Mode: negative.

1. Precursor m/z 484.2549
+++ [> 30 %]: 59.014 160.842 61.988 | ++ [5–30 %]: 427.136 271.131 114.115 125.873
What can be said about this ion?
Ion formula probably C24H38NO9-. Much of the strong signal is not assigned to this ion. Energy setting: 27.5.

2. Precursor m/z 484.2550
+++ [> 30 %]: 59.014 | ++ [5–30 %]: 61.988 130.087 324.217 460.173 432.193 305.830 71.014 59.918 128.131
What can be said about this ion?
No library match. Candidate ion formulas, none certain: C24H38NO9- (score 0.84, explains 64%). Assuming C24H38NO9-: fragments: 324.217 C18H30NO4-, 130.087 C6H12NO2-, 71.014 C3H3O2-, 59.014 C2H3O2-. Energy setting: 27.5.

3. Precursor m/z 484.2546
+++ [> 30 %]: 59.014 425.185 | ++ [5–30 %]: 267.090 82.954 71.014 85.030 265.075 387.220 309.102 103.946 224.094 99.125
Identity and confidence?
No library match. No formula scored well. Small ions: 85.030 C4H5O2-, 71.014 C3H3O2-, 59.014 C2H3O2-. Energy setting: 27.5.

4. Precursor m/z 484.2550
+++ [> 30 %]: 59.014 [C2H3O2-] | ++ [5–30 %]: 185.118 [C10H17O3-] 229.144 [C12H21O4-] 61.988 345.206 160.842 71.014 [C3H3O2-] 211.134 [C12H19O3-] 70.962 143.107 [C8H15O2-] 333.208 [C20H29O4-] 71.050 [C4H7O-] 85.030 [C4H5O2-] 167.144 [C11H19O-]
Annotation?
Ion formula probably C24H38NO9-. Energy setting: 27.5.

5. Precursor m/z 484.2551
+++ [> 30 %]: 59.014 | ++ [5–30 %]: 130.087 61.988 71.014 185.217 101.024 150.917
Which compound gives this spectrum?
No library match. Candidate ion formulas, none certain: C24H38NO9- (score 0.81, explains 66%). Assuming C24H38NO9-: main product ions: 130.087 C6H12NO2-, 101.024 C4H5O3-, 71.014 C3H3O2-, 59.014 C2H3O2-. Energy setting: 27.5.

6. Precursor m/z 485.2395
+++ [> 30 %]: 59.014 [C2H3O2-] 73.029 [C3H5O2-] | ++ [5–30 %]: 101.025 [C4H5O3-] 71.014 [C3H3O2-] 113.025 [C5H5O3-] 61.988 83.014 [C4H3O2-] 89.024 [C3H5O3-] 84.951 85.029 [C4H5O2-] | + [≤ 5 %]: 119.035 [C4H7O4-] 284.105
Annotation?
Ion formula probably C24H37O10-. Energy setting: 27.5.

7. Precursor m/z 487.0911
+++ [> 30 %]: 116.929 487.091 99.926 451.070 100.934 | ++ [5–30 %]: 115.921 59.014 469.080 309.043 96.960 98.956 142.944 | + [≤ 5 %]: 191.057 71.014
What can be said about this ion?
Reads as inorganic or metal-containing ion. Energy setting: 27.5.

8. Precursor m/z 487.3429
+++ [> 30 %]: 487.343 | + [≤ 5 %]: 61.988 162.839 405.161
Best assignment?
Ion formula probably C30H47O5-. Energy setting: 27.5.

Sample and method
Source given for the study: Rostellularia procumbens
MS platform: Q Exactive
Data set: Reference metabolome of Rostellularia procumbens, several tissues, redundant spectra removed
